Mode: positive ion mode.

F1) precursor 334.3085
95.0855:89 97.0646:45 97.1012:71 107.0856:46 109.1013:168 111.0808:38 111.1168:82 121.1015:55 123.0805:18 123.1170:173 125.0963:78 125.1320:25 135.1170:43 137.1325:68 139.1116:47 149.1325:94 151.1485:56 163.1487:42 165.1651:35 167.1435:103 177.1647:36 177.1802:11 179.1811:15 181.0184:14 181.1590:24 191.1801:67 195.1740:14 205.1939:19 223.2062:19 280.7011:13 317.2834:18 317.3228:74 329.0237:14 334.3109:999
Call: Small ions: 149.1325 C11H17+, 137.1325 C10H17+, 125.1320 C9H17+, 123.1170 C9H15+, 121.1015 C9H13+, 111.1168 C8H15+, 111.0808 C7H11O+, 109.1013 C8H13+, 107.0856 C8H11+, 97.1012 C7H13+, 95.0855 C7H11+. Elutes at 33.5 min.

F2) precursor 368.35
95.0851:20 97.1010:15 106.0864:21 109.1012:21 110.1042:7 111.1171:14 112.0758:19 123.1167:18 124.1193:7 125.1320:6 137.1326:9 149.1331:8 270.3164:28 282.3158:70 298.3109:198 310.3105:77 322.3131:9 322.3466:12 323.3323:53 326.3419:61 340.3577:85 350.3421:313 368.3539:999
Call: Small ions: 123.1167 C9H15+, 109.1012 C8H13+, 106.0864 C4H12NO2+, 95.0851 C7H11+. Elutes at 34.0 min.

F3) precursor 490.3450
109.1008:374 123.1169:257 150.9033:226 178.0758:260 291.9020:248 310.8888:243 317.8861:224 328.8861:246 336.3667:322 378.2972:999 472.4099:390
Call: Small ions: 123.1169 C9H15+, 109.1008 C8H13+. Elutes at 34.8 min.

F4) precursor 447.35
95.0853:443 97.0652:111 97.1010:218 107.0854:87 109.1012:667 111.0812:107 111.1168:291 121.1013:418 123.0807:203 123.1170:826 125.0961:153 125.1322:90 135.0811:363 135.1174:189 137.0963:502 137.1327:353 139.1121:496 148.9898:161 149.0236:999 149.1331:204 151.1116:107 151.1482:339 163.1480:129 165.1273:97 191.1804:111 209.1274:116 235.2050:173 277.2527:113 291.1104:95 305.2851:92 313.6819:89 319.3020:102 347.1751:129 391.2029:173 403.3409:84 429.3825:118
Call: Small ions: 163.1480 C12H19+, 151.1482 C11H19+, 149.1331 C11H17+, 139.1121 C9H15O+, 137.1327 C10H17+, 137.0963 C9H13O+, 135.1174 C10H15+, 135.0811 C9H11O+, 125.1322 C9H17+, 123.1170 C9H15+, 123.0807 C8H11O+, 121.1013 C9H13+, 111.1168 C8H15+, 111.0812 C7H11O+, 109.1012 C8H13+, 107.0854 C8H11+, 97.1010 C7H13+, 97.0652 C6H9O+, 95.0853 C7H11+. Elutes at 33.5 min.

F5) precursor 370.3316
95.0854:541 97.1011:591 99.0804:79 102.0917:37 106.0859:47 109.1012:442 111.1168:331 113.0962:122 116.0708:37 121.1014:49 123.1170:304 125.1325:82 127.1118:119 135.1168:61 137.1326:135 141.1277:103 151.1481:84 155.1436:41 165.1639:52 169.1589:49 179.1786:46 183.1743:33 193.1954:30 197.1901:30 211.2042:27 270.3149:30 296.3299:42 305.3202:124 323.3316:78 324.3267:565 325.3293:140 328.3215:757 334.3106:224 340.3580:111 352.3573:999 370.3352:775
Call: Small ions: 165.1639 C12H21+, 151.1481 C11H19+, 141.1277 C9H17O+, 137.1326 C10H17+, 135.1168 C10H15+, 125.1325 C9H17+, 123.1170 C9H15+, 111.1168 C8H15+, 109.1012 C8H13+, 97.1011 C7H13+, 95.0854 C7H11+. Elutes at 33.9 min.

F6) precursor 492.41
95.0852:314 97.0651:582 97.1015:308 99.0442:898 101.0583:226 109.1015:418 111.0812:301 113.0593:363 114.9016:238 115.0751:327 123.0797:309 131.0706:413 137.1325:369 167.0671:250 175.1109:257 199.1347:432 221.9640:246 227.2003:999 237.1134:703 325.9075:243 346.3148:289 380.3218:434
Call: Small ions: 137.1325 C10H17+, 131.0706 C6H11O3+, 111.0812 C7H11O+, 109.1015 C8H13+, 97.1015 C7H13+, 97.0651 C6H9O+, 95.0852 C7H11+. Elutes at 33.3 min.

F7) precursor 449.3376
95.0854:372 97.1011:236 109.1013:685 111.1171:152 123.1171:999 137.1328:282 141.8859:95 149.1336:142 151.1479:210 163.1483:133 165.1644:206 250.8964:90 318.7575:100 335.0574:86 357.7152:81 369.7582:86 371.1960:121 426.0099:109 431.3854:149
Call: Small ions: 165.1644 C12H21+, 163.1483 C12H19+, 151.1479 C11H19+, 137.1328 C10H17+, 123.1171 C9H15+, 111.1171 C8H15+, 109.1013 C8H13+, 97.1011 C7H13+, 95.0854 C7H11+. Elutes at 34.9 min.

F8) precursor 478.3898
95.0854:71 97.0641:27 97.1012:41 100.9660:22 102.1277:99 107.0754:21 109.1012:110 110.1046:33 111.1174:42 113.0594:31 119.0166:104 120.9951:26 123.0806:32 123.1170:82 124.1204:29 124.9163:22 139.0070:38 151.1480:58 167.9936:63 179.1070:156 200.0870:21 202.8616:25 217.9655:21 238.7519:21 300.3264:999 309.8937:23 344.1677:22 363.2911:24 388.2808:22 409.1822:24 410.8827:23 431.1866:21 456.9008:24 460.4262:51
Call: Small ions: 151.1480 C11H19+, 123.1170 C9H15+, 109.1012 C8H13+, 102.1277 C6H16N+, 95.0854 C7H11+. Elutes at 34.0 min.

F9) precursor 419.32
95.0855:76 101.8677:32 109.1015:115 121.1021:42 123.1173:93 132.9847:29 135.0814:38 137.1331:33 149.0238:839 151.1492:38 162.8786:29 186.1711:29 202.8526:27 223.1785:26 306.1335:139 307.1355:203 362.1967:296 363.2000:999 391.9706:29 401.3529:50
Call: Small ions: 123.1173 C9H15+, 109.1015 C8H13+, 95.0855 C7H11+. Elutes at 34.7 min.

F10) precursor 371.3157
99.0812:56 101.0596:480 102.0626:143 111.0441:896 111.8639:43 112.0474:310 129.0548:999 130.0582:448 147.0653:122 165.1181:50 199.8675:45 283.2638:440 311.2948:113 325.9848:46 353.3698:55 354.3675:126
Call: Small ions: 129.0548 C6H9O3+, 99.0812 C6H11O+. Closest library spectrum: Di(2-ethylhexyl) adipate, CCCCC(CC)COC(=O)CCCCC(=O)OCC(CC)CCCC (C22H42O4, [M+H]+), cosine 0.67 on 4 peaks; too weak to name it. Elutes at 34.2 min.

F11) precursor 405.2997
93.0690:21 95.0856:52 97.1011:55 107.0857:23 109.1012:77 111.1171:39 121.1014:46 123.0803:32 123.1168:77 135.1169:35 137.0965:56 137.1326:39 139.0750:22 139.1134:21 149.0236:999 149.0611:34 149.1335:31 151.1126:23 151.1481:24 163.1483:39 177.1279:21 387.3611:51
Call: Small ions: 137.0965 C9H13O+, 123.1168 C9H15+, 109.1012 C8H13+, 97.1011 C7H13+, 95.0856 C7H11+. Elutes at 33.4 min.

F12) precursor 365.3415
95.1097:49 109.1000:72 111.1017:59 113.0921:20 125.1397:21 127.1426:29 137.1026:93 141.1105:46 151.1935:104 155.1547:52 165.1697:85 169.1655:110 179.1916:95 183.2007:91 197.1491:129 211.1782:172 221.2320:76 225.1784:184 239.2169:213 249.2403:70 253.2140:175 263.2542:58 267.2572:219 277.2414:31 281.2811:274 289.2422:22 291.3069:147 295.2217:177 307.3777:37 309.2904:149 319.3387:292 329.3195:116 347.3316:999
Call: Small ions: 155.1547 C9H19N2+. Elutes at 34.4 min.

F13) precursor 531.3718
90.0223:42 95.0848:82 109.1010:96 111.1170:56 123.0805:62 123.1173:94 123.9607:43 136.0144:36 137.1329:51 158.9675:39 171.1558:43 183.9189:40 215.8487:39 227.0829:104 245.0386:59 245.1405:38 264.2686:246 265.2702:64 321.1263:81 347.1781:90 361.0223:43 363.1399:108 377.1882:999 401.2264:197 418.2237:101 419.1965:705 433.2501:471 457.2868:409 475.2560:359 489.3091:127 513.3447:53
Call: Small ions: 137.1329 C10H17+, 123.1173 C9H15+, 111.1170 C8H15+, 109.1010 C8H13+, 95.0848 C7H11+. Elutes at 34.3 min.

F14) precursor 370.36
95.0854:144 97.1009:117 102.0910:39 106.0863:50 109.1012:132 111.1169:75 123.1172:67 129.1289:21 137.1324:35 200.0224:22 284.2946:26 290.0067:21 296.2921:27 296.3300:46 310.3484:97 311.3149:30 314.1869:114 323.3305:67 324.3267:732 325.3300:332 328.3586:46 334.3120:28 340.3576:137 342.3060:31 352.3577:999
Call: Small ions: 123.1172 C9H15+, 111.1169 C8H15+, 109.1012 C8H13+, 106.0863 C4H12NO2+, 97.1009 C7H13+, 95.0854 C7H11+. Elutes at 35.0 min.

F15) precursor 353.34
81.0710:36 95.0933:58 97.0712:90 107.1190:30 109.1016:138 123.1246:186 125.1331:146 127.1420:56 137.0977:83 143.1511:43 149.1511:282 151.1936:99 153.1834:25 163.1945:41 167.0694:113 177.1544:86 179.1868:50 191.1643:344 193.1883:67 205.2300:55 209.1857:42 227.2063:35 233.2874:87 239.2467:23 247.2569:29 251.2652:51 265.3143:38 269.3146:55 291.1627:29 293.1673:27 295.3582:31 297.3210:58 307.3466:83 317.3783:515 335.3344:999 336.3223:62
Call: Small ions: 125.1331 C9H17+, 109.1016 C8H13+. Elutes at 34.2 min.

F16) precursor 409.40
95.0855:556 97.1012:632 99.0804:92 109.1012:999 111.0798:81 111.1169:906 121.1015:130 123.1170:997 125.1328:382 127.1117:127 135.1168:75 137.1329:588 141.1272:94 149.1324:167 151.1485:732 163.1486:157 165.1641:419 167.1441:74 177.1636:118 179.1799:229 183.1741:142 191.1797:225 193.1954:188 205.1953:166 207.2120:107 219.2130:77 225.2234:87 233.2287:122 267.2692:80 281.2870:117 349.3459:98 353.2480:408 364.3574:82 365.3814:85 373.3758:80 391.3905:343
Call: Small ions: 167.1441 C11H19O+, 165.1641 C12H21+, 163.1486 C12H19+, 151.1485 C11H19+, 149.1324 C11H17+, 137.1329 C10H17+, 135.1168 C10H15+, 125.1328 C9H17+, 123.1170 C9H15+, 121.1015 C9H13+, 111.1169 C8H15+, 109.1012 C8H13+, 97.1012 C7H13+, 95.0855 C7H11+. Elutes at 34.8 min.

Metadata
Organism or sample type: Homo sapiens
Mass spectrometer: LTQ Orbitrap Velos
Preparation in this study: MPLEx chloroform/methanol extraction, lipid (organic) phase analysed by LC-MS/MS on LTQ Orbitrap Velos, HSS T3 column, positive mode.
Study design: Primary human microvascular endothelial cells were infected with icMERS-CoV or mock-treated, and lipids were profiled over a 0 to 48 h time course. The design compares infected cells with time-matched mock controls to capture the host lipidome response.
Run details: method: lipidomics, positive mode, HSS T3 column, LTQ Orbitrap Velos; extract: MPLEx chloroform phase (lipids); treatment: mock infection; time: 36 h; material: primary human microvascular endothelial cells
Project: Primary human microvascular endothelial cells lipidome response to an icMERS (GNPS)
